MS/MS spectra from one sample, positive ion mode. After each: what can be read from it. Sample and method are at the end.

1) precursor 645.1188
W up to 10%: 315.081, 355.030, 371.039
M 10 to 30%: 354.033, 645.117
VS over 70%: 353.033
Formula candidates: C20H31N4O16P2+ (100% of fragment height). Retention 19 s.

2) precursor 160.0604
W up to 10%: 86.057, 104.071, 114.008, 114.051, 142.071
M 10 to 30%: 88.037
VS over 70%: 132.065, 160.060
Likely formula C6H9NO4 ([M+H]+, ion C6H10NO4+). This scan alone may not settle the call. Confidence 0.82. Retention 20 s.
Fragment ions: m/z 104.071 C4H10NO2+ (loss of C2O2); m/z 132.065 C5H10NO3+ (loss of CO); m/z 160.060 C6H10NO4+ precursor
Chance of each structure for C6H9NO4 [M+H]+: methyl 3-formyloxy-2-methyliminopropanoate, CN=C(COC=O)C(=O)OC 7%; 6-methyl-5-oxomorpholine-3-carboxylic acid, CC1OCC(C(=O)O)NC1=O 7%; 3-formyl-1,3-oxazinane-2-carboxylic acid, O=CN1CCCOC1C(=O)O 4%; something else 82%

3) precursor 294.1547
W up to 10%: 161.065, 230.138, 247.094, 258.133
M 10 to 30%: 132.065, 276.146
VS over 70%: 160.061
Likely formula C12H23NO7 ([M+H]+, ion C12H24NO7+). Confidence 0.77. Retention 25 s.
Fragment ions: m/z 132.065 C5H10NO3+; m/z 160.061 C6H10NO4+; m/z 276.146 C12H22NO6+ (loss of H2O)

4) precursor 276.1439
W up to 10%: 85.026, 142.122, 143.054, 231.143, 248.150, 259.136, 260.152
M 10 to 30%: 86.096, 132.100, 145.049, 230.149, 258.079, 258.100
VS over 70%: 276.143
Best ion formula, uncertain: C12H22NO6+. Retention 26 s.

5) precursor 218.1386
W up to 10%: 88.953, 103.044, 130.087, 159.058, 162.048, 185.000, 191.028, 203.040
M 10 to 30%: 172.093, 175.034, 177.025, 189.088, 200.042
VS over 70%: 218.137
Composition C10H20NO4+; not identified further. This scan alone may not settle the call. Retention 27 s.

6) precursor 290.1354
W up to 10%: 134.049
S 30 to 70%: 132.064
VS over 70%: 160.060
Likely formula C11H19N3O6 ([M+H]+, ion C11H20N3O6+). This scan alone may not settle the call. Confidence 0.88. Retention 33 s.
Fragment ions: m/z 132.064 C5H10NO3+; m/z 160.060 C6H10NO4+
Chance of each structure for C11H19N3O6 [M+H]+: Asp-Gly-Val, CC(C)C(NC(=O)CNC(=O)C(N)CC(=O)O)C(=O)O 39%; something else 61%

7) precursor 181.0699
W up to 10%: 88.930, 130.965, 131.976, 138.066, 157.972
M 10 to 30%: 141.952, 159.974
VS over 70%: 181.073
Best ion formula, uncertain: C7H9N4O2+. This scan alone may not settle the call. Retention 64 s.

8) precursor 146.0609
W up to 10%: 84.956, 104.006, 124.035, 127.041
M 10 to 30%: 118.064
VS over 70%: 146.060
Best ion formula, uncertain: C9H8NO+. Confidence 0.55. Retention 81 s.
Fragment ions: m/z 118.064 C8H8N+ (loss of CO); m/z 146.060 C9H8NO+ precursor

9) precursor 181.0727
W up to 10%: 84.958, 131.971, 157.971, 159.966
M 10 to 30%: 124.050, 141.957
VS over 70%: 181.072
Composition C7H9N4O2+; not identified further. This scan alone may not settle the call. Retention 97 s.

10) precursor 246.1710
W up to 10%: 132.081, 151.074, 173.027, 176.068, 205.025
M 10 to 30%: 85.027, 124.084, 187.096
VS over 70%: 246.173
Best ion formula, uncertain: C12H24NO4+. Confidence 0.59. Retention 127 s.
Fragment ions: m/z 85.027 C4H5O2+; m/z 132.081 C9H10N+; m/z 151.074 C9H11O2+ (loss of C3H13NO2); m/z 187.096 C9H15O4+ (loss of C3H9N); m/z 246.173 C12H24NO4+ precursor

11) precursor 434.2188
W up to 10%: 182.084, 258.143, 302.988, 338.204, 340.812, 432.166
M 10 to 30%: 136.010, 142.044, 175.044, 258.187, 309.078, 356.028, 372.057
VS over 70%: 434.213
Best ion formula, uncertain: C23H32NO7+. This scan alone may not settle the call. Retention 131 s.

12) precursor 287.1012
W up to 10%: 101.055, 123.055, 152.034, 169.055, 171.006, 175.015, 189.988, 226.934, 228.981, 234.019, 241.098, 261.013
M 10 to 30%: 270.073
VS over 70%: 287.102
Tentatively Phenylacetylglutamine, NC(=O)CCC(NC(=O)Cc1ccccc1)C(=O)O or a related isomer (C13H16N2O4, [M+Na]+). Retention 133 s.

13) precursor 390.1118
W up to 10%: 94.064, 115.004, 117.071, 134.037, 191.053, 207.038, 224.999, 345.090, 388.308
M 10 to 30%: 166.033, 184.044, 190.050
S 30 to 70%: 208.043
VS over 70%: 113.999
[M+H]+ of C18H19N3O5S; probably cefprozil, CC=CC1=C(C(=O)O)N2C(=O)C(NC(=O)C(N)c3ccc(O)cc3)C2SC1 or a near isomer. Confidence 0.86. Retention 134 s.
Fragment ions: m/z 113.999 C4H4NOS+; m/z 166.033 C8H8NOS+; m/z 184.044 C8H10NO2S+; m/z 190.050 C10H8NO3+; m/z 207.038 C9H7N2O4+; m/z 208.043 C10H10NO2S+; m/z 345.090 C17H17N2O4S+ (loss of CH3NO)
Chance of each structure for C18H19N3O5S [M+H]+: cefprozil, CC=CC1=C(C(=O)O)N2C(=O)C(NC(=O)C(N)c3ccc(O)cc3)C2SC1 86%; CCC1OC(=O)C2=C1CSC1C(NC(=O)C(N)c3ccc(O)cc3)C(=O)N21 3%; something else 11%

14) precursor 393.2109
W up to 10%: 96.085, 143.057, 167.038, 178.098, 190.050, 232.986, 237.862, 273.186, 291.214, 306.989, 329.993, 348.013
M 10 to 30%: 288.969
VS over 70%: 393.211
Composition C16H34NaO9+; not identified further. This ion alone may not settle the call. Retention 145 s.

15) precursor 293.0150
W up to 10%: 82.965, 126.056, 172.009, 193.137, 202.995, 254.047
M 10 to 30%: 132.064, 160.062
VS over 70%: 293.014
[M+Na]+ of C9H10N4O2S2; best candidate, uncertain: sulfamethizole, Cc1nnc(NS(=O)(=O)c2ccc(N)cc2)s1. This ion alone may not settle the call. Confidence 0.55. Retention 148 s.
Fragment ions: m/z 126.056 C6H8NO2+; m/z 202.995 C6H7N2O2S2+ (loss of C3H3N2Na); m/z 293.014 C9H10N4NaO2S2+ precursor

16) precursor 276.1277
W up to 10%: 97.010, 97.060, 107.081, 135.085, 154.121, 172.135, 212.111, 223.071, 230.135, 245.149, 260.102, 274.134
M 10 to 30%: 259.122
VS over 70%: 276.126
Best ion formula, uncertain: C12H22NO4S+. This scan alone may not settle the call. Retention 153 s.

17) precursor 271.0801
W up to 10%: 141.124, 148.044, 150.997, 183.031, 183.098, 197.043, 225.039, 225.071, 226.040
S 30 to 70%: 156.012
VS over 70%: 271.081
Composition C10H16NaO7+; not identified further. This scan alone may not settle the call. Retention 156 s.

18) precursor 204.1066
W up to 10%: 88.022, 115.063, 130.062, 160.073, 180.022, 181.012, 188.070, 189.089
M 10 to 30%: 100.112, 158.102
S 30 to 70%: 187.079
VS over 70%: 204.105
Losses from the precursor: NH3 to 187.079, CH2O2 to 158.102. Low-mass fragments fit 100.112 C6H14N+. Retention 158 s.

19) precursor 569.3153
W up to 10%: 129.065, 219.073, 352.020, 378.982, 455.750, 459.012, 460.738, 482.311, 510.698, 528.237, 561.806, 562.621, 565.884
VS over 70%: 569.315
Best ion formula, uncertain: C24H50NaO13+. This ion alone may not settle the call. Retention 158 s.

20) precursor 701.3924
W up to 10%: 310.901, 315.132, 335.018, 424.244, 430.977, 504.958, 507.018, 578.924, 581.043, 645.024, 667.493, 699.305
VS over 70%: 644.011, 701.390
Best ion formula, uncertain: C30H62NaO16+. This ion alone may not settle the call. Retention 165 s.

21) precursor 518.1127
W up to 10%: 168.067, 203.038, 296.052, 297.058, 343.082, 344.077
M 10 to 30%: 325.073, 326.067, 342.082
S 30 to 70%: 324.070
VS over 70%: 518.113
Tentatively 1-hydroxymidazolam beta-glucuronide, O=C(O)C1OC(OCc2ncc3n2-c2ccc(Cl)cc2C(c2ccccc2F)=NC3)C(O)C(O)C1O or a related isomer (C24H21ClFN3O7, [M+H]+). Class: Benzodiazepines. Confidence 0.67. Retention 169 s.
Fragment ions: m/z 168.067 C5H11FNO4+; m/z 324.070 C18H12ClFN3+; m/z 342.082 C18H14ClFN3O+; m/z 518.113 C24H22ClFN3O7+ precursor
Chance of each structure for C24H21ClFN3O7 [M+H]+: 1-hydroxymidazolam beta-glucuronide, O=C(O)C1OC(OCc2ncc3n2-c2ccc(Cl)cc2C(c2ccccc2F)=NC3)C(O)C(O)C1O 67%; 4-hydroxymidazolam beta-glucuronide, Cc1ncc2n1-c1ccc(Cl)cc1C(c1ccccc1F)=NC2OC1OC(C(=O)O)C(O)C(O)C1O 5%; something else 28%

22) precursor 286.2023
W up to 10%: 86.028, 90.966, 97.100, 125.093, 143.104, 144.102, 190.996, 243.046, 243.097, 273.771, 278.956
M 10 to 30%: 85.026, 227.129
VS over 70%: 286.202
Composition C15H28NO4+; not identified further. Retention 173 s.

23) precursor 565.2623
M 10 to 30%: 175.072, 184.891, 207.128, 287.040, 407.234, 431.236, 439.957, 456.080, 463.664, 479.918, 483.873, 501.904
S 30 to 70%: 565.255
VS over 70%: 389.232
Best ion formula, uncertain: C27H42NaO11+. This scan alone may not settle the call. Confidence 0.90. Retention 176 s.
Fragment ions: m/z 175.072 C9H12NaO2+; m/z 431.236 C23H36NaO6+; m/z 565.255 C27H42NaO11+ precursor

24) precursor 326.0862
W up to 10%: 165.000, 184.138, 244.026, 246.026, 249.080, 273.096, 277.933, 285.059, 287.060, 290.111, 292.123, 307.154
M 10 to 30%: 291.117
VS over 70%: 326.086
[M+H]+ of C18H13ClFN3; best candidate, uncertain: Midazolam, Cc1ncc2n1-c1ccc(Cl)cc1C(c1ccccc1F)=NC2. Confidence 0.56. Retention 183 s.
Fragment ions: m/z 249.080 C16H10FN2+ (loss of C2H4ClN); m/z 285.059 C16H11ClFN2+ (loss of C2H3N); m/z 290.111 C18H13FN3+ (loss of HCl); m/z 326.086 C18H14ClFN3+ precursor
Chance of each structure for C18H13ClFN3 [M+H]+: Midazolam, Cc1ncc2n1-c1ccc(Cl)cc1C(c1ccccc1F)=NC2 56%; something else 44%

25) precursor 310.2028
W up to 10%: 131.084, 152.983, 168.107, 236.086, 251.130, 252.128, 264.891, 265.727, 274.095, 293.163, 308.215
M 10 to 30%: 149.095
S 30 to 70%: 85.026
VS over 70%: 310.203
Composition C17H28NO4+; not identified further. This scan alone may not settle the call. Retention 185 s.

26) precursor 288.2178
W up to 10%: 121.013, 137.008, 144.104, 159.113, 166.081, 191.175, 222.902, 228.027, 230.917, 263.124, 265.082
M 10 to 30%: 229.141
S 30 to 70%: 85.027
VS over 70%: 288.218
Composition C15H30NO4+; not identified further. Retention 187 s.

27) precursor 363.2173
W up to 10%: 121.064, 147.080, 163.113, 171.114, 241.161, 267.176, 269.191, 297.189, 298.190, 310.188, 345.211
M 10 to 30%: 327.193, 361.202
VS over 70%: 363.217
Likely formula C21H30O5 ([M+H]+, ion C21H31O5+). Retention 188 s.

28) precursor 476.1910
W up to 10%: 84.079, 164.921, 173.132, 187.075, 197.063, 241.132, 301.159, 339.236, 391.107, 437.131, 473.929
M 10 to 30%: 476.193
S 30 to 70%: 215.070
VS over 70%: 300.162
Best ion formula, uncertain: C24H30NO9+. This scan alone may not settle the call. Retention 189 s.

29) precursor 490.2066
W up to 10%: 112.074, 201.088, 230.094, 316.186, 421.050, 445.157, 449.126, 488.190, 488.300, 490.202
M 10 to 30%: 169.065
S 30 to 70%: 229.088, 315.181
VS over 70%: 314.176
Likely formula C25H31NO9 ([M+H]+, ion C25H32NO9+). Confidence 0.83. Retention 192 s.
Fragment ions: m/z 112.074 C6H10NO+; m/z 169.065 C12H9O+; m/z 314.176 C19H24NO3+; m/z 490.202 C25H32NO9+ precursor
Chance of each structure for C25H31NO9 [M+H]+: COc1cc(C=CC=CC=CC(=O)N2CCCCC2)ccc1OC1OC(C(=O)O)C(O)C(O)C1O (in silico) 12%; something else 88%

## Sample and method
Organism: Homo sapiens
Acquired on: maXis
Study: DrugMetabolism
Tags: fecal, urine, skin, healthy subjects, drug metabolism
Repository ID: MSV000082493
